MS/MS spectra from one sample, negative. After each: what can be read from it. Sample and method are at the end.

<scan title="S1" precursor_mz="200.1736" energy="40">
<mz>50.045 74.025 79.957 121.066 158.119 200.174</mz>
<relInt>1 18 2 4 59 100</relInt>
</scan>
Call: Best ion formula, uncertain: C12H23O2-. What was isolated is the M+1 isotope of that ion. Elutes at 92 s.

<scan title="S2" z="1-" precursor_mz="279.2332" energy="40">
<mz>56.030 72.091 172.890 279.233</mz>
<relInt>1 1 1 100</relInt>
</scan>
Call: Best ion formula, uncertain: C18H31O2-. Elutes at 95 s.

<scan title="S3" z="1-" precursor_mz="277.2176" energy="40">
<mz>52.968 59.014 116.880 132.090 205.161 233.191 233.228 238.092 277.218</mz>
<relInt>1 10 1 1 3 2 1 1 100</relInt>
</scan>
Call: Ion C18H29O2-, likely [M-H]- of C18H30O2; structure open. Elutes at 97 s.
Peak formulas, by exact mass: 59.014 = C2H3O2-; 205.161 = C14H21O- loss of C4H8O; 233.191 = C16H25O- loss of C2H4O; 233.228 = C17H29- loss of CO2; 277.218 = C18H29O2- (precursor)

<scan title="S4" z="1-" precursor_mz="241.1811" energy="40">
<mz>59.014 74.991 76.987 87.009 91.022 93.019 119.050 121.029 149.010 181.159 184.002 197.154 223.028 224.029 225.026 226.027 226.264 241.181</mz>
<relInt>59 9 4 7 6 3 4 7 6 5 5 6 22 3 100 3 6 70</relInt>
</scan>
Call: Best ion formula, uncertain: C14H25O3-. The spectrum may be mixed. Elutes at 98 s.

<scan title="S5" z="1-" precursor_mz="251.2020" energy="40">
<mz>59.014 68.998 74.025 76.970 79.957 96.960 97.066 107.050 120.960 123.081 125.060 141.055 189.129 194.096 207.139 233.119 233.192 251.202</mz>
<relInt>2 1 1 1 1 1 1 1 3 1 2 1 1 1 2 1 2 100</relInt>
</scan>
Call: Ion C16H27O2-, likely [M-H]- of C16H28O2; structure open. Elutes at 94 s.
Peak formulas, by exact mass: 59.014 = C2H3O2-; 68.998 = C3HO2-; 97.066 = C6H9O-; 107.050 = C7H7O-; 123.081 = C8H11O-; 125.060 = C7H9O2-; 189.129 = C13H17O- loss of C3H10O; 207.139 = C13H19O2- loss of C3H8; 233.192 = C16H25O- loss of H2O; 251.202 = C16H27O2- (precursor)

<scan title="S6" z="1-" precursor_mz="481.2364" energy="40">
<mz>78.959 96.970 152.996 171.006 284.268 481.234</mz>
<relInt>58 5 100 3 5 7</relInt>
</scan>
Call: Ion C25H38O7P-, likely [M-H]- of C25H39O7P; structure open. Elutes at 97 s.
Peak formulas, by exact mass: 78.959 = O3P-; 96.970 = H2O4P-; 152.996 = C3H6O5P-; 481.234 = C25H38O7P- (precursor)

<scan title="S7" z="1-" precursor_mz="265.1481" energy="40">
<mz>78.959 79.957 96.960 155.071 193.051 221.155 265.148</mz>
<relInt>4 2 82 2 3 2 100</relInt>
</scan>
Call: [M-H]- of C12H26O4S; probably Dodecyl sulfate, CCCCCCCCCCCCOS(=O)(=O)O or a near isomer. The spectrum may be mixed. Elutes at 92 s.
Peak formulas, by exact mass: 96.960 = HO4S-; 265.148 = C12H25O4S- (precursor)
Ranked candidates for C12H26O4S [M-H]-: Dodecyl sulfate, CCCCCCCCCCCCOS(=O)(=O)O, p=72%; not listed, p=28%

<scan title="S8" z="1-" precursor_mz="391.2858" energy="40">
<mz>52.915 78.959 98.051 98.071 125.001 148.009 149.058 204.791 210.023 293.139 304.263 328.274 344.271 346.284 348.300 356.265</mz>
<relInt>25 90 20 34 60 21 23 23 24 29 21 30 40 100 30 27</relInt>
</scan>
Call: Best ion formula, uncertain: C24H39O4-. Much of the strong signal is not assigned to this ion. Elutes at 98 s.

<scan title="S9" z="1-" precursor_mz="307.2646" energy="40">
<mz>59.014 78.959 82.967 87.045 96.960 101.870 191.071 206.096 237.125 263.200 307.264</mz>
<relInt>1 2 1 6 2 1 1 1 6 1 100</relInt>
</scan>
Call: Ion C20H35O2-, likely [M-H]- of C20H36O2; structure open. Elutes at 97 s.

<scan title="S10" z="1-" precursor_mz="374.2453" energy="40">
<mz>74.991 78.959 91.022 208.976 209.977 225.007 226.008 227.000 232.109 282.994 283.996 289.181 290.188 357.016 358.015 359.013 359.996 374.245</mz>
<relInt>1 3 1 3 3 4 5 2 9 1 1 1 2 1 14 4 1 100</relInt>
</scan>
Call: No annotation. Elutes at 96 s.

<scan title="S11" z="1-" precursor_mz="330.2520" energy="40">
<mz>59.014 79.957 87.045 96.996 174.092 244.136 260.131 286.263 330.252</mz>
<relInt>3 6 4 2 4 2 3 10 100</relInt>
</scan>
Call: Best ion formula, uncertain: C22H33O2-. What was isolated is the M+1 isotope of that ion. Elutes at 90 s.

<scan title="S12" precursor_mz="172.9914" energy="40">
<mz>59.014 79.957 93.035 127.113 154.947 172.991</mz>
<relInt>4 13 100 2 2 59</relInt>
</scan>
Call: Tentatively Phenylsulfate, O=S(=O)(O)Oc1ccccc1 (C6H6O4S, [M-H]-). Elutes at 95 s.
Peak formulas, by exact mass: 93.035 = C6H5O- loss of SO3; 172.991 = C6H5O4S- (precursor)
Ranked candidates for C6H6O4S [M-H]-: Phenylsulfate, O=S(=O)(O)Oc1ccccc1, p=53%; O-phenolsulfonic acid, O=S(=O)(O)c1ccccc1O, p=4%; not listed, p=43%

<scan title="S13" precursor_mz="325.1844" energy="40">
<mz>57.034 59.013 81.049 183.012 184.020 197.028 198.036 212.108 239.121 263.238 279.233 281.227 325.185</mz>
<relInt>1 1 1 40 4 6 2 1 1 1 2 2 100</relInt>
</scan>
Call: Tentatively 4-dodecan-6-ylbenzenesulfonic acid, CCCCCCC(CCCCC)c1ccc(S(=O)(=O)O)cc1 or a related isomer (C18H30O3S, [M-H]-). Likely class: Benzene and substituted derivatives. Elutes at 92 s.
Peak formulas, by exact mass: 183.012 = C8H7O3S-; 184.020 = C8H8O3S-•; 197.028 = C9H9O3S-; 325.185 = C18H29O3S- (precursor)
Ranked candidates for C18H30O3S [M-H]-: 4-dodecan-3-ylbenzenesulfonic acid, CCCCCCCCCC(CC)c1ccc(S(=O)(=O)O)cc1, p=30%; 4-dodecan-2-ylbenzenesulfonic acid, CCCCCCCCCCC(C)c1ccc(S(=O)(=O)O)cc1, p=9%; 4-dodecan-6-ylbenzenesulfonic acid, CCCCCCC(CCCCC)c1ccc(S(=O)(=O)O)cc1, p=3%; 4-(4,6,8-trimethylnonan-3-yl)benzenesulfonic acid, CCC(c1ccc(S(=O)(=O)O)cc1)C(C)CC(C)CC(C)C, p=3%; not listed, p=55%

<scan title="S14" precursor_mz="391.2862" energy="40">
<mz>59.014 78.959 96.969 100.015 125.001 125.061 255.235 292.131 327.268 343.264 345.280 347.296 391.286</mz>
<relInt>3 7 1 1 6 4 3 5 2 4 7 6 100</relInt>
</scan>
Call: The ion is C24H39O4-. Elutes at 91 s.

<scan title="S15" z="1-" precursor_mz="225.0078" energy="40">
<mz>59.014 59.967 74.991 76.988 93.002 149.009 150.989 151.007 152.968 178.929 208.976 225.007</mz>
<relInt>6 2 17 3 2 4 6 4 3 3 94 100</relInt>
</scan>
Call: Tentative formulas, best first: C6H9O7S- (74% of fragment height). Top candidate: [M-H]- of C6H10O7S. Assuming C6H9O7S-: peaks explained: 208.976 C5H5O7S-, 151.007 C4H7O4S-, 150.989 C3H3O7-, 149.009 C4H5O6-, 74.991 C2H3OS-, 59.014 C2H3O2-. The spectrum may be mixed. Elutes at 94 s.

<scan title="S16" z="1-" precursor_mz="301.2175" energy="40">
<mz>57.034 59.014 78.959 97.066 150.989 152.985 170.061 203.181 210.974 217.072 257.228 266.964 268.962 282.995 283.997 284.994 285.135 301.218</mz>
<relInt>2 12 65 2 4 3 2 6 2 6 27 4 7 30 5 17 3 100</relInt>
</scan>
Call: The ion is C20H29O2-. Elutes at 96 s.

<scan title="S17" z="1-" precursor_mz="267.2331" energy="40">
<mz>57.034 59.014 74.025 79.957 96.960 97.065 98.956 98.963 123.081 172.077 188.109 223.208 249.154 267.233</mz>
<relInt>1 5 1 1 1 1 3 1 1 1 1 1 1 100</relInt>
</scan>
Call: Best ion formula, uncertain: C17H31O2-. Elutes at 99 s.

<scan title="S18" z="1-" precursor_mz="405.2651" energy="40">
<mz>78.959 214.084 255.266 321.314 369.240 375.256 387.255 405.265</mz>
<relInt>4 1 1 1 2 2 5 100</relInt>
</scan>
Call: Ion C24H37O5-, likely [M-H]- of C24H38O5; structure open. Elutes at 92 s.

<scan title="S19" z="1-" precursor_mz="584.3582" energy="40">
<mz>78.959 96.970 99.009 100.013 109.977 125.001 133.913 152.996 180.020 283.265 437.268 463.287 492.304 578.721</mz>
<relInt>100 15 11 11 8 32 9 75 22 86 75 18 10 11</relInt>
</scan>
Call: Tentative formulas, best first: C27H55NO10P- (79% of fragment height). Assuming C27H55NO10P-: main product ions: 437.268 C21H42O7P-, 283.265 C18H35O2-, 152.996 C3H6O5P-, 125.001 C2H6O4P-, 99.009 C4H3O3-, 96.970 H2O4P-, 78.959 O3P-. Elutes at 95 s.

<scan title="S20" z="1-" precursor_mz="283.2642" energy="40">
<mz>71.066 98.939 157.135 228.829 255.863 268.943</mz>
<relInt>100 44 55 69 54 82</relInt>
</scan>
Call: Best ion formula, uncertain: C18H35O2-. Much of the strong signal is not assigned to this ion. Elutes at 92 s.

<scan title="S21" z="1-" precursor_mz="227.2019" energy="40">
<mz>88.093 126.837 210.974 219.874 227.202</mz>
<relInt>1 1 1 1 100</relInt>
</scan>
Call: Best ion formula, uncertain: C14H27O2-. Elutes at 96 s.

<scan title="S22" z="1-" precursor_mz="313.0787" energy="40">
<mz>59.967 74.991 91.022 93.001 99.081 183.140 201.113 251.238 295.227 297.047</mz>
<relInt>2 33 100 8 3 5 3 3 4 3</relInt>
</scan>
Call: Tentative formulas, best first: C11H21O6S2- (68% of fragment height). Top candidate: [M-H]- of C11H22O6S2. Assuming C11H21O6S2-: peaks explained: 93.001 C2H5O2S-, 91.022 C3H7OS-, 74.991 C2H3OS-. Elutes at 91 s.

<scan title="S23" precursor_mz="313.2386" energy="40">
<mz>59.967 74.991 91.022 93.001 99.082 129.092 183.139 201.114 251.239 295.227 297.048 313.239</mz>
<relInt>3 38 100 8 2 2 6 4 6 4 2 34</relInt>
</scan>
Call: Best ion formula, uncertain: C18H33O4-. Another ion of the same compound would help confirm this. Much of the strong signal is not assigned to this ion. The spectrum may be mixed. Elutes at 92 s.

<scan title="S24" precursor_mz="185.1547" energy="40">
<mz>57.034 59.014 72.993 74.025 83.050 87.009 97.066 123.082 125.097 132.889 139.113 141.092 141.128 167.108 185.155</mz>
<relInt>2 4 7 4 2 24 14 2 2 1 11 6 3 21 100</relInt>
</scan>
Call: Ion C11H21O2-, likely [M-H]- of C11H22O2; structure open. The spectrum may be mixed. Elutes at 95 s.

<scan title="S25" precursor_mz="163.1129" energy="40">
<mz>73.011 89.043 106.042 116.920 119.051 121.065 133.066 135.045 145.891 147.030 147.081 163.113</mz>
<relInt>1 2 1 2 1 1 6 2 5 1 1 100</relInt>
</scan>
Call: Ion C11H15O-, likely [M-H]- of C11H16O; structure open. Elutes at 91 s.

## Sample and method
MS platform: Thermo Q Exactive HF-X Orbitrap
Run type: pooled QC
Method: negative ion data-dependent MS/MS
Sample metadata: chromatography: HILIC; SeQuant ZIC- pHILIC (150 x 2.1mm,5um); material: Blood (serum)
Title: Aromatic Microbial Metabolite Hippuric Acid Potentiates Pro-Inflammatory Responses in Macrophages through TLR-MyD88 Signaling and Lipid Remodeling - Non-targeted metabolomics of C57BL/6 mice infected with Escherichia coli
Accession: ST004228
